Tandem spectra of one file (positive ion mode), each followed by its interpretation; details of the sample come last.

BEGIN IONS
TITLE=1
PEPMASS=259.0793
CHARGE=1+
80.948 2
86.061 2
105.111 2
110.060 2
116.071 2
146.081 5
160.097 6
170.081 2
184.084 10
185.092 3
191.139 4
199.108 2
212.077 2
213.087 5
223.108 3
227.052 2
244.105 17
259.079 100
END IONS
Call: Fragments with one fitting formula: 116.071 C5H10NO2+, 110.060 C6H8NO+, 86.061 C4H8NO+. tR 0.7 min.

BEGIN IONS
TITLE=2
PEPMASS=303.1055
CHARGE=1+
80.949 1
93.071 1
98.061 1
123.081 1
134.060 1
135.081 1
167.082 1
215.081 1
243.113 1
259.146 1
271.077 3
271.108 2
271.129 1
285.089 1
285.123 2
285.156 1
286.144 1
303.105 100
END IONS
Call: Fragments with one fitting formula: 167.082 C8H11N2O2+, 123.081 C8H11O+, 98.061 C5H8NO+, 93.071 C7H9+. tR 0.7 min.

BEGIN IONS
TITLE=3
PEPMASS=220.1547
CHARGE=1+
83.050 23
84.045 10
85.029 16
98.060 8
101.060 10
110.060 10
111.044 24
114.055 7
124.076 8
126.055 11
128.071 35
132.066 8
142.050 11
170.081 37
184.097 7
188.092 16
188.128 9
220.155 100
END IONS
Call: Main product ions: 111.044 C6H7O2+, 83.050 C5H7O+. Ion C10H22NO4+, likely [M+H]+ of C10H21NO4; structure open. tR 0.8 min.

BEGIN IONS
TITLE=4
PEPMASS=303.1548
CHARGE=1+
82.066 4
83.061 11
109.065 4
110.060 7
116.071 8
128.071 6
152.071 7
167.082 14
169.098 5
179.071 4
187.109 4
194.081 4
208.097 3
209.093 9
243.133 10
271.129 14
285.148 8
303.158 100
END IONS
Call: Main product ions: 209.093 C10H13N2O3+, 167.082 C8H11N2O2+, 83.061 C4H7N2+. Ion formula probably C13H23N2O6+. (p = 0.52). tR 1.4 min.

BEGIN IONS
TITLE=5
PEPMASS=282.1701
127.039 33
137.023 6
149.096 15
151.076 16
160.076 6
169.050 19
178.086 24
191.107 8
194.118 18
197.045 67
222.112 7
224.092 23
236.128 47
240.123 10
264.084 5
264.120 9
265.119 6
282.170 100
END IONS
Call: Assigned ions: 236.128 C13H18NO3+, 224.092 C11H14NO4+, 194.118 C11H16NO2+, 178.086 C10H12NO2+, 169.050 C8H9O4+, 127.039 C6H7O3+. Ion C15H24NO4+, likely [M+H]+ of C15H23NO4; structure open. (p = 0.77). tR 2.0 min.

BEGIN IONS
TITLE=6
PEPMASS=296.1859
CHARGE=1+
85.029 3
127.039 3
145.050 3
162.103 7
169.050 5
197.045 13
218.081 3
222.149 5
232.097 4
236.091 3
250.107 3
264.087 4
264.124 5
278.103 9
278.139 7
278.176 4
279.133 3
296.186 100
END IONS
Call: Precursor loses H2O to 278.176. Fragments with one fitting formula: 162.103 C9H12N3+, 127.039 C6H7O3+, 85.029 C4H5O2+. tR 3.5 min.

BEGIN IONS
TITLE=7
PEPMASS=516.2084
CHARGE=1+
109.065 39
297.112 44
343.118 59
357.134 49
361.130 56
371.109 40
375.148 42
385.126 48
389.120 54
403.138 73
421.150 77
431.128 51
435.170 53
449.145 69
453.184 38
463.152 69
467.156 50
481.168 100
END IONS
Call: Fragments: 449.145 C22H25O10+, 421.150 C21H25O9+. Ion formula probably C23H34NO12+. tR 5.5 min.

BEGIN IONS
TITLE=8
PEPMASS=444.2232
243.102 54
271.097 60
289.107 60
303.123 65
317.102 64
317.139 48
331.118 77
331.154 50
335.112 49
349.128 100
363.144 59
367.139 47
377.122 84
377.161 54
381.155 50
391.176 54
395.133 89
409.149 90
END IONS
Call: Fragments: 391.176 C21H27O7+, 377.161 C20H25O7+, 363.144 C19H23O7+, 331.118 C18H19O6+. Ion C21H34NO9+, likely [M+NH4]+ of C21H30O9; structure open. tR 6.0 min.

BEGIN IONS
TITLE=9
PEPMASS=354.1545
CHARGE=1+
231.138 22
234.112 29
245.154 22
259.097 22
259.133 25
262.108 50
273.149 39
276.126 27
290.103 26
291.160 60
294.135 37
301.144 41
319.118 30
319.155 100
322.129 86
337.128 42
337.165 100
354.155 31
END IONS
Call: Fragment formulas: 322.129 C16H20NO6+, 294.135 C15H20NO5+, 262.108 C14H16NO4+. Ion C17H24NO7+, likely [M+H]+ of C17H23NO7; structure open. (p = 0.81). tR 6.3 min.

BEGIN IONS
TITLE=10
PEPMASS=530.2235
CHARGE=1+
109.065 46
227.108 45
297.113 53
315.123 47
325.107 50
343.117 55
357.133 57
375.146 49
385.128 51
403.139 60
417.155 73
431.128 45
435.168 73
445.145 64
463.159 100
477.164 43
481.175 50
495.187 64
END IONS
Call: Peaks explained: 435.168 C22H27O9+, 417.155 C22H25O8+. Ion formula probably C24H36NO12+. tR 6.5 min.

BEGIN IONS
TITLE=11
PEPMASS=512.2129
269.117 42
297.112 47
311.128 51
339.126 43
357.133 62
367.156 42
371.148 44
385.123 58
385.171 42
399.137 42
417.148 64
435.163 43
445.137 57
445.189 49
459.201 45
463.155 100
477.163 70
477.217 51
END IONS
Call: Ion formula probably C24H34NO11+. tR 6.8 min.

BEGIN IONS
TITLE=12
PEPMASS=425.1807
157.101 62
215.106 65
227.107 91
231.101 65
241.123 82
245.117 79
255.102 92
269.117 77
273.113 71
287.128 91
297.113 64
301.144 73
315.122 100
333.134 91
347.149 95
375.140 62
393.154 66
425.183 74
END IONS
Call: Fragments: 347.149 C19H23O6+, 333.134 C18H21O6+. Composition C21H29O9+; not identified further. (p = 1.00). tR 7.5 min.

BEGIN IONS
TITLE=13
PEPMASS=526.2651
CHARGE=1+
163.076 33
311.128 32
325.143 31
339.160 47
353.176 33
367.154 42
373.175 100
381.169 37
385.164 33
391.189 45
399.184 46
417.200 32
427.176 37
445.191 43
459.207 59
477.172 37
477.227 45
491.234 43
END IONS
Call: Composition C26H40NO10+; not identified further. A better scan would help confirm this. tR 8.9 min.

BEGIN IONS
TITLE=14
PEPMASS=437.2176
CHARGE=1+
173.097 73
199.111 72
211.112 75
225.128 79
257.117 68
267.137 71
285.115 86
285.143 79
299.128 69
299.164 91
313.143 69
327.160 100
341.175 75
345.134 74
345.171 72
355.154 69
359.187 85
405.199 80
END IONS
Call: Main product ions: 359.187 C21H27O5+, 327.160 C20H23O4+, 299.164 C19H23O3+. Ion formula probably C23H33O8+. (p = 0.56). tR 9.0 min.

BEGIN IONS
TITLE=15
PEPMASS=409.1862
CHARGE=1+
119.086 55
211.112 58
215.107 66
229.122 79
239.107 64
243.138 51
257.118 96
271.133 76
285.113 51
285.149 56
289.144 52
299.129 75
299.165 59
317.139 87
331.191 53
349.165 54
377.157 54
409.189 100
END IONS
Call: Assigned ions: 317.139 C18H21O5+, 257.118 C16H17O3+. Ion C21H29O8+, likely [M+H]+ of C21H28O8; structure open. (p = 0.89). tR 9.2 min.

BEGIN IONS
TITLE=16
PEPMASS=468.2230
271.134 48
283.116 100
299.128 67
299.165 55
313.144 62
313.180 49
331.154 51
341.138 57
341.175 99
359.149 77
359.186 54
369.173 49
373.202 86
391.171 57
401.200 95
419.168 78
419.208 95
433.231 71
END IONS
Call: Composition C23H34NO9+; not identified further. Another ion of the same compound would help confirm this. (p = 0.93). tR 9.4 min.

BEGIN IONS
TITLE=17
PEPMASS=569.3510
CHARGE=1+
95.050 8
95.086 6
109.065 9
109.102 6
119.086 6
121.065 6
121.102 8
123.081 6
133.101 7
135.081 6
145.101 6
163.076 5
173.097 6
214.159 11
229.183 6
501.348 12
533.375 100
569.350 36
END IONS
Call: Precursor loses HCl to 533.375. Fragments with one fitting formula: 133.101 C10H13+, 123.081 C8H11O+, 121.102 C9H13+, 109.065 C7H9O+, 95.050 C6H7O+. tR 9.5 min.

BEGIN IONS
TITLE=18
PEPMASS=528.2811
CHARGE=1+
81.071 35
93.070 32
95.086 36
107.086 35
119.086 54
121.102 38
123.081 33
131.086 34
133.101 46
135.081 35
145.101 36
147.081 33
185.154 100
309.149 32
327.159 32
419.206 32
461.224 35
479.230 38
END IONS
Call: Fragments: 185.154 C11H21O2+, 133.101 C10H13+, 121.102 C9H13+, 119.086 C9H11+. Ion formula probably C26H42NO10+. (p = 0.57). tR 9.7 min.

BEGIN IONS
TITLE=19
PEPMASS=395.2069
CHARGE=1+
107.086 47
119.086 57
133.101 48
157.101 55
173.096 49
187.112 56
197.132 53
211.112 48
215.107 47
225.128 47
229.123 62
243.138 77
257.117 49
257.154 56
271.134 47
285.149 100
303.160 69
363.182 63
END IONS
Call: Fragments: 285.149 C18H21O3+, 243.138 C16H19O2+. Ion C21H31O7+, likely [M+H]+ of C21H30O7; structure open. (p = 0.74). tR 9.8 min.

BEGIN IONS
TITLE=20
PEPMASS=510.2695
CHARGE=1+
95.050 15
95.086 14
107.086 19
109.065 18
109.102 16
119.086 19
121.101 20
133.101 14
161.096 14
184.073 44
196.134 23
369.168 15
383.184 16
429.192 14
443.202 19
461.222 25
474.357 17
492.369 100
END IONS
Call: Fragments with one fitting formula: 121.101 C9H13+, 119.086 C9H11+, 109.102 C8H13+, 109.065 C7H9O+, 107.086 C8H11+. tR 9.8 min.

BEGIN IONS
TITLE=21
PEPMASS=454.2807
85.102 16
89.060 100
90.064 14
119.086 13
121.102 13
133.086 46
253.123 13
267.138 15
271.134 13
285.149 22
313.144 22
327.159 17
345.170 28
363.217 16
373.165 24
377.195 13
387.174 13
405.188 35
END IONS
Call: Fragment formulas: 363.217 C21H31O5+, 121.102 C9H13+, 119.086 C9H11+, 85.102 C6H13+. Ion C24H40NO7+, likely [M+NH4]+ of C24H36O7; structure open. tR 10.0 min.

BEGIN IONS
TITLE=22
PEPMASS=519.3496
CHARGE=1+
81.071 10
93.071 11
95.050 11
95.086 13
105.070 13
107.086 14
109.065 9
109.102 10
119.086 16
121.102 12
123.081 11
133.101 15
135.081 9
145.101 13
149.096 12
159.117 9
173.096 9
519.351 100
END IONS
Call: Tentatively CCCCCCCCCOCCOCCOCCOCCOCCOCCOCCOCCO (C25H52O9, [M+Na]+). Class: Organooxygen compounds. Another ion of the same compound would help confirm this. (p = 0.59). tR 10.0 min.

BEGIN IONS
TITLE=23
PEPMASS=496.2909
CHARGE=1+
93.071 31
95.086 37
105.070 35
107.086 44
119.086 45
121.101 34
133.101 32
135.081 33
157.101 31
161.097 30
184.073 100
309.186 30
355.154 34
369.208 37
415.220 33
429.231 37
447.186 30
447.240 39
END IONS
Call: Fragments with one fitting formula: 121.101 C9H13+, 119.086 C9H11+, 107.086 C8H11+, 105.070 C8H9+, 95.086 C7H11+. tR 10.1 min.

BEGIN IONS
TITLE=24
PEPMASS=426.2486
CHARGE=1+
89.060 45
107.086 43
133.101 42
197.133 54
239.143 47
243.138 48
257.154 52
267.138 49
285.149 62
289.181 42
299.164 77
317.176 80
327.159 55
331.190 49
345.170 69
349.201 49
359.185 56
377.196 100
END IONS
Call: Assigned ions: 345.170 C20H25O5+, 317.176 C19H25O4+, 299.164 C19H23O3+. Ion C22H36NO7+, likely [M+NH4]+ of C22H32O7; structure open. (p = 0.98). tR 10.2 min.

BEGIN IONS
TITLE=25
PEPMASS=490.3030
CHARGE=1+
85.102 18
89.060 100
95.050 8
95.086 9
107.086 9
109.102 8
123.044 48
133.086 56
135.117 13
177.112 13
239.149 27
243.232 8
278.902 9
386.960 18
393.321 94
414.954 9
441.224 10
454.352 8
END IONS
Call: Ion formula probably C21H48NO9S+. A better scan would help confirm this. (p = 0.64). tR 10.6 min.
Structure candidates for C21H44O9S [M+NH4]+, most likely first: CCCCCCCCCCCOCCOCCOCCOCCOCCOS(=O)(=O)O (in silico) 0.10; other 0.90

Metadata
Source given for the study: environmental samples
MS platform: Q Exactive
Preparation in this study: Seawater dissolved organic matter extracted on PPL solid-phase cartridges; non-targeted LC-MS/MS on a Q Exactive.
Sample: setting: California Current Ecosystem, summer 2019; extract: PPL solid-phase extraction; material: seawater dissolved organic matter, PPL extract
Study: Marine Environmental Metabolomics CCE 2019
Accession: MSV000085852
